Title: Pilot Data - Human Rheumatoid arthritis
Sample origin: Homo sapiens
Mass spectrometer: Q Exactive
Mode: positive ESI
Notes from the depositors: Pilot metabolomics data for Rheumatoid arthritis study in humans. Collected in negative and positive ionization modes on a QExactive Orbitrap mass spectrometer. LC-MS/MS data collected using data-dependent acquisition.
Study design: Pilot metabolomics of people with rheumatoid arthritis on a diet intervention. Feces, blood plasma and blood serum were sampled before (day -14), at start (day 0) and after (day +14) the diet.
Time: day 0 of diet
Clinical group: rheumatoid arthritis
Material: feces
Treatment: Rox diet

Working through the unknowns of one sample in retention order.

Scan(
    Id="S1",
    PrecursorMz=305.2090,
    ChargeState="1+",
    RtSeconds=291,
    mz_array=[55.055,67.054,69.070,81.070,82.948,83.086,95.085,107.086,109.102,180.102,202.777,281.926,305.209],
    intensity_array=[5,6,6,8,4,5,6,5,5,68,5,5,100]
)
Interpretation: By mass alone: 109.102 C8H13+, 107.086 C8H11+, 95.085 C7H11+, 83.086 C6H11+, 81.070 C6H9+, 69.070 C5H9+, 67.054 C5H7+.

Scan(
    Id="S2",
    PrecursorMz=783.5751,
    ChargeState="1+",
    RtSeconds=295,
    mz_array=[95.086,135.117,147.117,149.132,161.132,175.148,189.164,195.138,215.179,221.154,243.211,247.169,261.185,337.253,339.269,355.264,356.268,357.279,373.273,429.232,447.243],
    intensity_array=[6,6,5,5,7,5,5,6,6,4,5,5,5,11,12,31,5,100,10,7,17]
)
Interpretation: Tentative composition C48H79O8+.
Candidates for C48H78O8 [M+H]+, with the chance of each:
  CC(CCC(=O)O)C1CCC2C3C(O)CC4CC(OC(=O)CCC(C)C5CCC6C7C(O)CC8CC(O)CCC8(C)C7CC(O)C56C)CCC4(C)C3CCC12C: 0.08
  CC(CCC(=O)OC1CCC2(C)C(C1)CC(O)C1C2CC(O)C2(C)C(C(C)CCC(=O)O)CCC12)C1CCC2C3CCC4CC(O)CCC4(C)C3CC(O)C12C: 0.03
  something else: 0.89
Peak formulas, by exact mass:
  95.086 = C7H11+
  135.117 = C10H15+
  147.117 = C11H15+
  149.132 = C11H17+
  161.132 = C12H17+
  175.148 = C13H19+
  189.164 = C14H21+
  195.138 = C12H19O2+
  215.179 = C16H23+
  221.154 = C14H21O2+
  243.211 = C18H27+
  247.169 = C16H23O2+
  261.185 = C17H25O2+
  337.253 = C24H33O+
  339.269 = C24H35O+
  355.264 = C24H35O2+
  357.279 = C24H37O2+
  373.273 = C24H37O3+

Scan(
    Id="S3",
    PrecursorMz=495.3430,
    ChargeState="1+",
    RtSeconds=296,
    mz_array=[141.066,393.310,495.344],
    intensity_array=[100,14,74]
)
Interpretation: Tentative formulas, best first: C27H47N2O6+, score 0.71. By mass alone: 141.066 C6H9N2O2+.

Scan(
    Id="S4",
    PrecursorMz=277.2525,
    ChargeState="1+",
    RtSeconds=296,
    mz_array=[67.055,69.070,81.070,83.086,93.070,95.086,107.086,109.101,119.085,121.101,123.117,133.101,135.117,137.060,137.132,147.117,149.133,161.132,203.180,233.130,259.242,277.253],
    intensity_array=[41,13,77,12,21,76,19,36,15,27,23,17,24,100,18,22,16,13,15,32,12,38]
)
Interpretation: Ion formula C19H33O+; adduct and structure open.
Candidates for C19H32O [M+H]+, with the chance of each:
  5alpha-Androstan-3beta-ol, CC12CCCC1C1CCC3CC(O)CCC3(C)C1CC2: 0.11
  something else: 0.89
Peak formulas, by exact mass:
  67.055 = C5H7+
  69.070 = C5H9+
  81.070 = C6H9+
  83.086 = C6H11+
  93.070 = C7H9+
  95.086 = C7H11+
  107.086 = C8H11+
  109.101 = C8H13+
  119.085 = C9H11+
  121.101 = C9H13+
  123.117 = C9H15+
  133.101 = C10H13+
  135.117 = C10H15+
  137.132 = C10H17+
  147.117 = C11H15+
  149.133 = C11H17+
  161.132 = C12H17+
  203.180 = C15H23+ loss of C4H10O
  259.242 = C19H31+ loss of H2O
  277.253 = precursor

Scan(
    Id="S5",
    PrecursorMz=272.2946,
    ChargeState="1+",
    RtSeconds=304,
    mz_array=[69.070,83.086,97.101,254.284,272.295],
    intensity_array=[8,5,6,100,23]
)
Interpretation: Tentatively the lipid SPB 17:0;O (C17H37NO, [M+H]+).
Peak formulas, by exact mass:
  69.070 = C5H9+
  83.086 = C6H11+
  97.101 = C7H13+
  254.284 = C17H36N+ loss of H2O
  272.295 = precursor

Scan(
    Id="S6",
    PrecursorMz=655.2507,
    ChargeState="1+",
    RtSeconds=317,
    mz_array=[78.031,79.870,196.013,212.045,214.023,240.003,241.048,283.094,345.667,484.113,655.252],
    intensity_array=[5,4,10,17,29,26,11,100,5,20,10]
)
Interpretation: Likely formula C36H40O10 ([M+Na]+, ion C36H40NaO10+).
Candidates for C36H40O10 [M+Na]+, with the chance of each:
  COc1ccc2ccc(=O)oc2c1CC1OC2(C=Cc3c(cc4occc4c3OCC=C(C)CCC(O)C(C)(C)O)O2)OC1(C)C (in silico): 0.15
  something else: 0.85
Peak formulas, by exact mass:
  212.045 = C11H9NaO3+•
  214.023 = C10H7NaO4+•
  283.094 = C15H16NaO4+
  484.113 = C26H21NaO8+•
  655.252 = precursor

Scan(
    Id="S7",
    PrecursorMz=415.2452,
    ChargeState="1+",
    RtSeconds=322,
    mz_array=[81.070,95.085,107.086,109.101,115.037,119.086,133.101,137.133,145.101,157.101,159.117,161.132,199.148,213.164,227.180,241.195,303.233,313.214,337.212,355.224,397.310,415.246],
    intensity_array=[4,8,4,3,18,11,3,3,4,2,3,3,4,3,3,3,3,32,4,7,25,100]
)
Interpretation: Likely formula C23H36O5 ([M+Na]+, ion C23H36NaO5+).
Peak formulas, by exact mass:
  81.070 = C6H9+
  95.085 = C7H11+
  107.086 = C8H11+
  109.101 = C8H13+
  115.037 = C3H8NaO3+
  119.086 = C9H11+
  133.101 = C10H13+
  137.133 = C10H17+
  145.101 = C11H13+
  157.101 = C12H13+
  159.117 = C12H15+
  161.132 = C12H17+
  199.148 = C15H19+
  213.164 = C16H21+
  227.180 = C17H23+
  241.195 = C18H25+
  313.214 = C19H30NaO2+
  355.224 = C21H32NaO3+ loss of C2H4O2
  415.246 = precursor

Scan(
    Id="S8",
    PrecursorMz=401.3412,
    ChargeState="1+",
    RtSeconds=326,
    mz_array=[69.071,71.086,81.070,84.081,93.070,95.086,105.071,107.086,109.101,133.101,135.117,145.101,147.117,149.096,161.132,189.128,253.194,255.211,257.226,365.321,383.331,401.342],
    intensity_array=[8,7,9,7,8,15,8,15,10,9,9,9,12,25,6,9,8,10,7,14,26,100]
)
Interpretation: Losses from the precursor: H2O to 383.331, 2 H2O to 365.321. By mass alone: 161.132 C12H17+, 149.096 C10H13O+, 147.117 C11H15+, 145.101 C11H13+, 135.117 C10H15+, 133.101 C10H13+, 109.101 C8H13+, 107.086 C8H11+, 95.086 C7H11+, 93.070 C7H9+, 84.081 C5H10N+, 81.070 C6H9+, 71.086 C5H11+. Commonly read as 84.081 (lysine or pipecolate immonium), though other structures fit.

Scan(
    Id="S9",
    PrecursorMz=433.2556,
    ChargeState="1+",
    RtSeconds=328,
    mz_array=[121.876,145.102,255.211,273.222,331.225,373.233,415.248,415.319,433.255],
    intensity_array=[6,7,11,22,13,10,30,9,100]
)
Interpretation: Tentative composition C23H38NaO6+.

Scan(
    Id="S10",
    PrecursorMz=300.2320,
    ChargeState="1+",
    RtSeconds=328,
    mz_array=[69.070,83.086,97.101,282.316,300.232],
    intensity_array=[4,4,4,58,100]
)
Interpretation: Tentative composition C20H30NO+. Another ion of the same compound would help confirm this.

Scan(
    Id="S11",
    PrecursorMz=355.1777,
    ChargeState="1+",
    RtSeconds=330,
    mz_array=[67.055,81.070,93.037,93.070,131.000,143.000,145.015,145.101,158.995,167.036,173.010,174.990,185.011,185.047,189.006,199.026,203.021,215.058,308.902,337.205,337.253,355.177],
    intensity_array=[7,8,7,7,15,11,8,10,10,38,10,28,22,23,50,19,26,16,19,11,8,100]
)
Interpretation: Tentative formulas, best first: C17H28N2O4P+, score 0.35. By mass alone: 145.101 C11H13+, 93.070 C7H9+, 81.070 C6H9+, 67.055 C5H7+.

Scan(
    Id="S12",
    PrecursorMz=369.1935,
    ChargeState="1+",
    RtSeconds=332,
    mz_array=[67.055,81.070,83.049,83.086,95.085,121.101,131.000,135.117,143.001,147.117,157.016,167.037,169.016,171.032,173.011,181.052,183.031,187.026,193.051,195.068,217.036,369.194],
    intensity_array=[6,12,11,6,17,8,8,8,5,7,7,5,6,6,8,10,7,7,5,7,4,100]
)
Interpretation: By mass alone: 147.117 C11H15+, 135.117 C10H15+, 121.101 C9H13+, 95.085 C7H11+, 83.086 C6H11+, 83.049 C5H7O+, 81.070 C6H9+, 67.055 C5H7+.

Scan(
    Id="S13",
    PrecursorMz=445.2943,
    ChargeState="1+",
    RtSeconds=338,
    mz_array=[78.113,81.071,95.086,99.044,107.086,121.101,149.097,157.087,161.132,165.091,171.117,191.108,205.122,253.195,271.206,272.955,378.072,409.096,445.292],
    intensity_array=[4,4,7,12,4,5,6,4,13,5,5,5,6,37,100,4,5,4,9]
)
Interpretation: Likely formula C27H40O5 ([M+H]+, ion C27H41O5+). Class: Steroids and steroid derivatives.
Peak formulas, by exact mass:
  81.071 = C6H9+
  95.086 = C7H11+
  99.044 = C5H7O2+
  107.086 = C8H11+
  121.101 = C9H13+
  149.097 = C10H13O+
  157.087 = C8H13O3+
  161.132 = C12H17+
  165.091 = C10H13O2+
  171.117 = C13H15+
  191.108 = C12H15O2+
  205.122 = C13H17O2+
  253.195 = C19H25+
  271.206 = C19H27O+
  445.292 = precursor

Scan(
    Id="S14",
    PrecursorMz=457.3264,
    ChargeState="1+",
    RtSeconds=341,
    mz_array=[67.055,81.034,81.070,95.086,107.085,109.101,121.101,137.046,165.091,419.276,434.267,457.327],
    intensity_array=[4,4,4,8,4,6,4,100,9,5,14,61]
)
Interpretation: By mass alone: 137.046 C5H5N4O+, 109.101 C8H13+, 95.086 C7H11+.

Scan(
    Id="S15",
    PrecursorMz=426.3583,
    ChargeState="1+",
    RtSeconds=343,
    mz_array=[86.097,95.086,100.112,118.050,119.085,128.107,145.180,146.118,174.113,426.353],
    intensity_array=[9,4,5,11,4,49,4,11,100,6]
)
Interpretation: Tentative formulas, best first: C25H48NO4+, score 0.77. If right, neutral C25H47NO4, [M+H]+. If C25H48NO4+: main product ions: 174.113 C8H16NO3+, 146.118 C7H16NO2+, 128.107 C7H14NO+, 119.085 C9H11+, 118.050 C4H8NO3+, 100.112 C6H14N+, 95.086 C7H11+, 86.097 C5H12N+.

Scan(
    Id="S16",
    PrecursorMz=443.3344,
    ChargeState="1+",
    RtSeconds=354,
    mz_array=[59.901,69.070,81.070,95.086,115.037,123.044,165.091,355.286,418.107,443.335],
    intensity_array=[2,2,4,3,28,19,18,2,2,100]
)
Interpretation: Tentative formulas, best first: C23H48NaO6+, score 0.30. By mass alone: 165.091 C10H13O2+, 123.044 C7H7O2+, 95.086 C7H11+, 81.070 C6H9+, 69.070 C5H9+.

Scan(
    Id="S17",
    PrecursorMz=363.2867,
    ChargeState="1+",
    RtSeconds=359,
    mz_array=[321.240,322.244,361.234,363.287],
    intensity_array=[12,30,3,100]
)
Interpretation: Ion formula C21H40NaO3+; adduct and structure open. Another ion of the same compound would help confirm this.

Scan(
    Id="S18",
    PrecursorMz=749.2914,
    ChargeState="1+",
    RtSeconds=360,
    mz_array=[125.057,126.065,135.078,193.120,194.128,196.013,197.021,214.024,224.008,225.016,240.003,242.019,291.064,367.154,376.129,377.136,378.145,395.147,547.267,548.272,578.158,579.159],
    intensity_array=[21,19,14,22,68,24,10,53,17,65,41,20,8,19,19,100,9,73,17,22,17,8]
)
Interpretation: Tentative formulas, best first: C42H46NaO11+, score 0.16.

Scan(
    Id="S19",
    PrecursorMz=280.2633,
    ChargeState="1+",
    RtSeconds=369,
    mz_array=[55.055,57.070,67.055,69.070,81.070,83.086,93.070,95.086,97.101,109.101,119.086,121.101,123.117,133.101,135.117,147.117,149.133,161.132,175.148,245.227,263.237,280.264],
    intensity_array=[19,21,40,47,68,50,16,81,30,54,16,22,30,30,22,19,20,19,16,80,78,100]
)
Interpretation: Tentatively the lipid FA 18:2 amide (C18H33NO, [M+H]+).
Peak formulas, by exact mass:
  55.055 = C4H7+
  57.070 = C4H9+
  67.055 = C5H7+
  69.070 = C5H9+
  81.070 = C6H9+
  83.086 = C6H11+
  93.070 = C7H9+
  95.086 = C7H11+
  97.101 = C7H13+
  109.101 = C8H13+
  119.086 = C9H11+
  121.101 = C9H13+
  123.117 = C9H15+
  133.101 = C10H13+
  135.117 = C10H15+
  147.117 = C11H15+
  149.133 = C11H17+
  245.227 = C18H29+ loss of H2O + NH3
  263.237 = C18H31O+ loss of NH3
  280.264 = precursor

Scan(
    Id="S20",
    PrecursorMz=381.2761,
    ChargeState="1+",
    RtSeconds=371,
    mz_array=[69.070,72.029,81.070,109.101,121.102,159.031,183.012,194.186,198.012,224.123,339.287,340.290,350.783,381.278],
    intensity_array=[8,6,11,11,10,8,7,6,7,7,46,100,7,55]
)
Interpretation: By mass alone: 121.102 C9H13+, 109.101 C8H13+, 81.070 C6H9+, 69.070 C5H9+.

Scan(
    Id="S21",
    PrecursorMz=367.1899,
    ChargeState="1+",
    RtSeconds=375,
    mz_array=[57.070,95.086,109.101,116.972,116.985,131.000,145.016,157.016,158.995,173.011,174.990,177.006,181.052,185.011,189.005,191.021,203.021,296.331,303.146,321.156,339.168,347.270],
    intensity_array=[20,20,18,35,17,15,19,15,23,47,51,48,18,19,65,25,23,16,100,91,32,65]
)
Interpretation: By mass alone: 109.101 C8H13+, 95.086 C7H11+, 57.070 C4H9+.

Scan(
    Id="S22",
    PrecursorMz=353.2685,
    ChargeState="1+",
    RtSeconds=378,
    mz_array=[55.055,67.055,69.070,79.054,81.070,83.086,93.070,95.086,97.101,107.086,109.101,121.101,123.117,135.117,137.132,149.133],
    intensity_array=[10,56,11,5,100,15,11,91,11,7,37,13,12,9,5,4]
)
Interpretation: Likely the lipid MG 18:3 (C21H36O4, [M+H]+).
Peak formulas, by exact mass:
  55.055 = C4H7+
  67.055 = C5H7+
  69.070 = C5H9+
  79.054 = C6H7+
  81.070 = C6H9+
  83.086 = C6H11+
  93.070 = C7H9+
  95.086 = C7H11+
  97.101 = C7H13+
  107.086 = C8H11+
  109.101 = C8H13+
  121.101 = C9H13+
  123.117 = C9H15+
  135.117 = C10H15+
  137.132 = C10H17+
  149.133 = C11H17+
